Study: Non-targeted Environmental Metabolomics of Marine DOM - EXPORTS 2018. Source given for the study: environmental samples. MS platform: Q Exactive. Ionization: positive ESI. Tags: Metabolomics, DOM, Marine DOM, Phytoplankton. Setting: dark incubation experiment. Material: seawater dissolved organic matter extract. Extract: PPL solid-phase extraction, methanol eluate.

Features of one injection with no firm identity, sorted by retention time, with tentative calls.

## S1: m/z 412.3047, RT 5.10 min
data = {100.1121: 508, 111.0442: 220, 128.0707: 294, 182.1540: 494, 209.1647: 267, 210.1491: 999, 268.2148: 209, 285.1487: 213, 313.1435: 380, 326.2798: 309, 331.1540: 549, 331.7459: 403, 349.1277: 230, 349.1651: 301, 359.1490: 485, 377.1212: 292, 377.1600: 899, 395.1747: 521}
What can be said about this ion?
By mass alone: 128.0707 C6H10NO2+, 111.0442 C6H7O2+, 100.1121 C6H14N+.

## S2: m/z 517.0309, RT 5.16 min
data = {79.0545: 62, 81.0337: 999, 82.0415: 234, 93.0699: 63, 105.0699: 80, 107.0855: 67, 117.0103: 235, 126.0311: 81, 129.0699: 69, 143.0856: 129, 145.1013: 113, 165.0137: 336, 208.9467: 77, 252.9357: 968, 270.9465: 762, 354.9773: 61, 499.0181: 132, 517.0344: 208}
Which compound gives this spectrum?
By mass alone: 145.1013 C11H13+, 143.0856 C11H11+, 129.0699 C10H9+, 107.0855 C8H11+, 105.0699 C8H9+, 93.0699 C7H9+, 81.0337 C5H5O+, 79.0545 C6H7+.

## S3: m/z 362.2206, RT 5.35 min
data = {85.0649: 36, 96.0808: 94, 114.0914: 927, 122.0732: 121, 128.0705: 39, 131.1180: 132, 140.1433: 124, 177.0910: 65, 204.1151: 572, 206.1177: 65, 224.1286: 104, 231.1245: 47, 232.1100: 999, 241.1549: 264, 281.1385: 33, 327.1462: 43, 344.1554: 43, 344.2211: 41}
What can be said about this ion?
By mass alone: 140.1433 C9H18N+, 131.1180 C6H15N2O+, 114.0914 C6H12NO+, 96.0808 C6H10N+.

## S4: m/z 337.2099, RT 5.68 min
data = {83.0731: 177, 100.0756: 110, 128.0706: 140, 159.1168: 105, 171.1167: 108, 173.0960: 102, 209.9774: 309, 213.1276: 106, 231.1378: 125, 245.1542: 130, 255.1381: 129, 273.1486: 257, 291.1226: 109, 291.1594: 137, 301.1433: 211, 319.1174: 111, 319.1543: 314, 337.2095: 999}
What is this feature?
Composition C16H30N2NaO4+; not identified further. This ion alone may not settle the call.

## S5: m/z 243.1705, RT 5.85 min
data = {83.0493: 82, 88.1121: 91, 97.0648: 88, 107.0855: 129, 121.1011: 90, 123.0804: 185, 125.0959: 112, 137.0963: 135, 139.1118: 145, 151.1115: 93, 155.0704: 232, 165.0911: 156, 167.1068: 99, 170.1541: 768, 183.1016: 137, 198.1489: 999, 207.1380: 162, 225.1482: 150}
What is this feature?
C12H23N2O3+; most likely C12H22N2O3 as [M+H]+. No structure assigned. Confidence 0.86.
Peak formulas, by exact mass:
83.0493 = C5H7O+
88.1121 = C5H14N+
97.0648 = C6H9O+
107.0855 = C8H11+
121.1011 = C9H13+
125.0959 = C8H13O+
137.0963 = C9H13O+
139.1118 = C9H15O+
151.1115 = C10H15O+ loss of C2H8N2O2
155.0704 = C8H11O3+ loss of C4H12N2
165.0911 = C10H13O2+ loss of C2H10N2O
167.1068 = C10H15O2+ loss of C2H8N2O
170.1541 = C10H20NO+ loss of C2H3NO2
183.1016 = C10H15O3+ loss of C2H8N2
198.1489 = C11H20NO2+ loss of CH3NO

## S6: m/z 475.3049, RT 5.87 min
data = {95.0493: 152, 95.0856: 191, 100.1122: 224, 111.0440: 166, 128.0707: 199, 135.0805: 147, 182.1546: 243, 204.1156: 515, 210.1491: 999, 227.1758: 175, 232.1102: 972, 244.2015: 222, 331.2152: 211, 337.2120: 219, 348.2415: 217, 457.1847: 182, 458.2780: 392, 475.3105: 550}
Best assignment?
Neutral losses: NH3 to 458.2780. By mass alone: 135.0805 C9H11O+, 128.0707 C6H10NO2+, 111.0440 C6H7O2+, 100.1122 C6H14N+, 95.0856 C7H11+, 95.0493 C6H7O+. Candidate ion formulas, none certain: C23H44ClN4O4+ 0.09.

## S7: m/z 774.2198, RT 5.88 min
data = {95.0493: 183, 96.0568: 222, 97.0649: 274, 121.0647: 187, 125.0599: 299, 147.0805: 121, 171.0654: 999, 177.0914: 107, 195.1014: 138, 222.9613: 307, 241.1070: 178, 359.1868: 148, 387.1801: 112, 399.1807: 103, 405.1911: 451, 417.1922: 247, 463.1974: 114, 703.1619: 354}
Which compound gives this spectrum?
By mass alone: 171.0654 C8H11O4+, 125.0599 C7H9O2+, 121.0647 C8H9O+, 97.0649 C6H9O+, 95.0493 C6H7O+.

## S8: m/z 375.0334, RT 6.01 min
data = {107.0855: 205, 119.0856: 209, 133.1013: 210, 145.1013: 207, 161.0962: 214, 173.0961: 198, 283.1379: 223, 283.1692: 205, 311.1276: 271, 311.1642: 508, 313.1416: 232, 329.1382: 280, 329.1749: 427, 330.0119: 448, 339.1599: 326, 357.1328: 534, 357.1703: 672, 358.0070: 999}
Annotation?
Neutral losses: NH3 to 358.0070, CH3NO to 330.0119. By mass alone: 145.1013 C11H13+, 133.1013 C10H13+, 119.0856 C9H11+, 107.0855 C8H11+.

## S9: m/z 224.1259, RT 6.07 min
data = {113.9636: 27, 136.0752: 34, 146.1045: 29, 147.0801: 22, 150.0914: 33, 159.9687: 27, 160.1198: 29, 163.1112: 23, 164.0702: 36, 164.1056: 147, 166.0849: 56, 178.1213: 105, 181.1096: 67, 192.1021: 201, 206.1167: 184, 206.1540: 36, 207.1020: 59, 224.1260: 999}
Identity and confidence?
Composition C10H19NNaO3+; not identified further. This ion alone may not settle the call.

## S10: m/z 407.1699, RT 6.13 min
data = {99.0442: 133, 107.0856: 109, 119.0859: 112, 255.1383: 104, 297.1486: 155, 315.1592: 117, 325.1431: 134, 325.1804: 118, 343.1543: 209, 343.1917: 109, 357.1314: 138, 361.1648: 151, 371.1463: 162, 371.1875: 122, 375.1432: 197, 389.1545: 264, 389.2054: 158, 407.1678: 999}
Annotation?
Ion formula probably C21H27O8+. Confidence 0.89.
Peak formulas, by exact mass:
99.0442 = C5H7O2+
107.0856 = C8H11+
119.0859 = C9H11+
255.1383 = C17H19O2+
297.1486 = C19H21O3+
315.1592 = C19H23O4+ loss of C2H4O4
325.1431 = C20H21O4+ loss of CH6O4
343.1543 = C20H23O5+ loss of CH2O2 + H2O
361.1648 = C20H25O6+ loss of CH2O2
375.1432 = C20H23O7+ loss of CH4O
407.1678 = C21H27O8+ (precursor)

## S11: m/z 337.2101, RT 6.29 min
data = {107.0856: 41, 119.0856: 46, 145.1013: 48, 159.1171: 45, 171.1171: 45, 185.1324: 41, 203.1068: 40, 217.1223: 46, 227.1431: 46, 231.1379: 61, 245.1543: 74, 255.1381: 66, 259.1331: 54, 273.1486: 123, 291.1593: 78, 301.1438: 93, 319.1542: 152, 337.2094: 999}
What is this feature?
C16H30N2NaO4+; most likely C16H30N2O4 as [M+Na]+. No structure assigned. This ion alone may not settle the call. Confidence 0.92.
Peak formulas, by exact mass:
107.0856 = C8H11+
119.0856 = C9H11+
145.1013 = C11H13+
159.1171 = C12H15+
171.1171 = C13H15+
185.1324 = C14H17+
203.1068 = C13H15O2+
217.1223 = C14H17O2+
231.1379 = C15H19O2+
245.1543 = C16H21O2+ loss of H9N2NaO2
337.2094 = C16H30N2NaO4+ (precursor)

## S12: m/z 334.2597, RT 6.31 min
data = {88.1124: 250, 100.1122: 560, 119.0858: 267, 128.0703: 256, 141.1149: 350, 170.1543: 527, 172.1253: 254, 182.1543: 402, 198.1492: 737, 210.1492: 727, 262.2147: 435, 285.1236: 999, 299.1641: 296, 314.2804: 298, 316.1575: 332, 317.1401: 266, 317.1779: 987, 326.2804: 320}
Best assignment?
By mass alone: 170.1543 C10H20NO+, 128.0703 C6H10NO2+, 119.0858 C9H11+, 100.1122 C6H14N+, 88.1124 C5H14N+.

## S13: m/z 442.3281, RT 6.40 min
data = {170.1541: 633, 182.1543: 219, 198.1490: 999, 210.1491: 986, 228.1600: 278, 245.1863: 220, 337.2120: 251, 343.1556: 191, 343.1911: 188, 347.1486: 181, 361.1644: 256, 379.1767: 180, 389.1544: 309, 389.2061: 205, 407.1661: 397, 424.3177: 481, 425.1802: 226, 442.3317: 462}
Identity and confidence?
C23H44N3O5+; most likely C23H43N3O5 as [M+H]+. No structure assigned. Confidence 0.89.
Peak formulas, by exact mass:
170.1541 = C10H20NO+
182.1543 = C11H20NO+
198.1490 = C11H20NO2+
210.1491 = C12H20NO2+
228.1600 = C12H22NO3+
245.1863 = C12H25N2O3+
424.3177 = C23H42N3O4+ loss of H2O
442.3317 = C23H44N3O5+ (precursor)

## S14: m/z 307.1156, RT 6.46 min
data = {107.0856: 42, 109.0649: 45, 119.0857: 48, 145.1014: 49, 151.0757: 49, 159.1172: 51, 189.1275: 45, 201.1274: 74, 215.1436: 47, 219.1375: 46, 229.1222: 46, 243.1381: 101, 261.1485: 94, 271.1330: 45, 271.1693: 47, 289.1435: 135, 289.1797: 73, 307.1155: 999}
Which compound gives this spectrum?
Ion formula probably C14H20NaO6+. This ion alone may not settle the call. Confidence 0.84.
Peak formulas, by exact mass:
107.0856 = C8H11+
109.0649 = C7H9O+
119.0857 = C9H11+
145.1014 = C11H13+
151.0757 = C9H11O2+
159.1172 = C12H15+
189.1275 = C13H17O+
307.1155 = C14H20NaO6+ (precursor)

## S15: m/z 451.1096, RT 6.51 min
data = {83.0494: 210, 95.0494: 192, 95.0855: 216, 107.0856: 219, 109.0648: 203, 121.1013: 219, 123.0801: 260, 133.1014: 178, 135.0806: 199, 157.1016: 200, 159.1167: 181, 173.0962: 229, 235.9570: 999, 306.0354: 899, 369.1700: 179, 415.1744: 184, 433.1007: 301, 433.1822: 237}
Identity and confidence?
By mass alone: 159.1167 C12H15+, 157.1016 C12H13+, 135.0806 C9H11O+, 133.1014 C10H13+, 121.1013 C9H13+, 109.0648 C7H9O+, 107.0856 C8H11+, 95.0855 C7H11+, 95.0494 C6H7O+, 83.0494 C5H7O+.

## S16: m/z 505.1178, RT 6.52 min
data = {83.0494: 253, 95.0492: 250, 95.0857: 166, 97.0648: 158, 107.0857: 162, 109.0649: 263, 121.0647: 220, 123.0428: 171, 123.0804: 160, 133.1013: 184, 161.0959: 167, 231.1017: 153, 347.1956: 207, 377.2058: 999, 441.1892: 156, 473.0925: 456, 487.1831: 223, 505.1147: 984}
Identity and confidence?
Neutral losses: CH4O to 473.0925. By mass alone: 161.0959 C11H13O+, 133.1013 C10H13+, 121.0647 C8H9O+, 109.0649 C7H9O+, 107.0857 C8H11+, 97.0648 C6H9O+, 95.0857 C7H11+, 95.0492 C6H7O+, 83.0494 C5H7O+.

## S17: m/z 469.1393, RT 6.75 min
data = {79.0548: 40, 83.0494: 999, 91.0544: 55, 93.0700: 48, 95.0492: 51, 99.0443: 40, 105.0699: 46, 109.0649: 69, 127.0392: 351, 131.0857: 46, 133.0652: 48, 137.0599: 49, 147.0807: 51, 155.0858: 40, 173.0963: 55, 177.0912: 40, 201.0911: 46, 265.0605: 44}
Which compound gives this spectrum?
By mass alone: 127.0392 C6H7O3+, 109.0649 C7H9O+, 95.0492 C6H7O+, 91.0544 C7H7+, 83.0494 C5H7O+. Candidate ion formulas, none certain: C19H25N4O8S+ 0.09.

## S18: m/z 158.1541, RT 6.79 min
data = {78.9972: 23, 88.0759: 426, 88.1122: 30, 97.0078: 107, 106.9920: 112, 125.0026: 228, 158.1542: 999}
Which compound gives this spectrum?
C9H20NO+; most likely C9H19NO as [M+H]+. No structure assigned.

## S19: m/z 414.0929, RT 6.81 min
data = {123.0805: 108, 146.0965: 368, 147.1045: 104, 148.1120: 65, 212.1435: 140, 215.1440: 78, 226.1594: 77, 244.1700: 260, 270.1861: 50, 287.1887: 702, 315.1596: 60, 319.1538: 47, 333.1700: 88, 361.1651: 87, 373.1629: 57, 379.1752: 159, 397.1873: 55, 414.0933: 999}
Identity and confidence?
By mass alone: 148.1120 C10H14N+, 146.0965 C10H12N+.

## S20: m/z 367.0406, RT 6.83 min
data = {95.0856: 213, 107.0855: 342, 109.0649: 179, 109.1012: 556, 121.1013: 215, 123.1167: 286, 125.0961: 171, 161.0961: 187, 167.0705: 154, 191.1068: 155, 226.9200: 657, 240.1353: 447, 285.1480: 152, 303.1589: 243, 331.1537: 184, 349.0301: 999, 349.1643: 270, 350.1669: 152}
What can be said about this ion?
Neutral losses: H2O to 349.0301. By mass alone: 125.0961 C8H13O+, 123.1167 C9H15+, 121.1013 C9H13+, 109.1012 C8H13+, 109.0649 C7H9O+, 107.0855 C8H11+, 95.0856 C7H11+.

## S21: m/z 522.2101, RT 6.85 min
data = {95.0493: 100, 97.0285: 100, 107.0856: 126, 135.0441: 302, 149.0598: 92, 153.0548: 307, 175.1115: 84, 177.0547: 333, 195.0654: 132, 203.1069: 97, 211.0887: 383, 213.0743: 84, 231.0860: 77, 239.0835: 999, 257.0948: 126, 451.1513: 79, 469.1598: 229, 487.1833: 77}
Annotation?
By mass alone: 153.0548 C8H9O3+, 107.0856 C8H11+, 97.0285 C5H5O2+, 95.0493 C6H7O+.

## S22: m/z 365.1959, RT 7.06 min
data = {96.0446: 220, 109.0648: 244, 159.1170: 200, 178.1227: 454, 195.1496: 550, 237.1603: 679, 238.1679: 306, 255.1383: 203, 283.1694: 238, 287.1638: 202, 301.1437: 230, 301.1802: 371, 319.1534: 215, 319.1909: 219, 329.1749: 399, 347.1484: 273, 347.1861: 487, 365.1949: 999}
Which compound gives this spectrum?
Composition C20H29O6+; not identified further. Confidence 0.95.
Peak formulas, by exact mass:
109.0648 = C7H9O+
159.1170 = C12H15+
255.1383 = C17H19O2+
283.1694 = C19H23O2+ loss of CH6O4
287.1638 = C18H23O3+ loss of C2H6O3
301.1437 = C18H21O4+ loss of C2H8O2
301.1802 = C19H25O3+ loss of CH2O2 + H2O
319.1534 = C18H23O5+ loss of C2H6O
319.1909 = C19H27O4+ loss of CH2O2
329.1749 = C20H25O4+ loss of 2 H2O
347.1861 = C20H27O5+ loss of H2O
365.1949 = C20H29O6+ (precursor)

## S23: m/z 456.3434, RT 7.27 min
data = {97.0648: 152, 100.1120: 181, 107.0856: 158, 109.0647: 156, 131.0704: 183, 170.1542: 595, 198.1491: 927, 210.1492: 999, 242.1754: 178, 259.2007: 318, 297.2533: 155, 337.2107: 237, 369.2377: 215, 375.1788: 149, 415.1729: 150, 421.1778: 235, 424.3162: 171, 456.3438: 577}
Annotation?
Neutral losses: CH4O to 424.3162. Candidate ion formulas, none certain: C24H46N3O5+ 0.90. Top candidate: [M+H]+ of C24H45N3O5. Assuming C24H46N3O5+: fragments: 424.3162 C23H42N3O4+, 369.2377 C19H33N2O5+, 297.2533 C17H33N2O2+, 259.2007 C13H27N2O3+, 242.1754 C13H24NO3+, 210.1492 C12H20NO2+, 198.1491 C11H20NO2+, 170.1542 C10H20NO+, 131.0704 C6H11O3+, 109.0647 C7H9O+, 107.0856 C8H11+, 100.1120 C6H14N+, 97.0648 C6H9O+.

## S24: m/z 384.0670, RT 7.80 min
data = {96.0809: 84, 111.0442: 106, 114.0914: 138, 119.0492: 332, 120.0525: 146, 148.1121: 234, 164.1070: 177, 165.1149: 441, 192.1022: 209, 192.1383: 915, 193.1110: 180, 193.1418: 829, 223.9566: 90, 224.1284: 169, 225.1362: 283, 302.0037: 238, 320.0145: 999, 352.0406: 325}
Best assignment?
Neutral losses: CH4O to 352.0406. By mass alone: 164.1070 C10H14NO+, 148.1121 C10H14N+, 114.0914 C6H12NO+, 111.0442 C6H7O2+, 96.0809 C6H10N+.

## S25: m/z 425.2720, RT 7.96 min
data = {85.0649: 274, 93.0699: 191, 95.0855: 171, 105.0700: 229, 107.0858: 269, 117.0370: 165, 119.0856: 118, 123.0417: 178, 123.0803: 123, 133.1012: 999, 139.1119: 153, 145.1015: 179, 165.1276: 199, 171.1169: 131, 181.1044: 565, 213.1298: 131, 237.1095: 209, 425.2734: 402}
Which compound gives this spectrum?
By mass alone: 171.1169 C13H15+, 165.1276 C11H17O+, 145.1015 C11H13+, 139.1119 C9H15O+, 133.1012 C10H13+, 119.0856 C9H11+, 107.0858 C8H11+, 105.0700 C8H9+, 95.0855 C7H11+, 93.0699 C7H9+, 85.0649 C5H9O+. Candidate ion formulas, none certain: C24H41O4S+ 0.30.
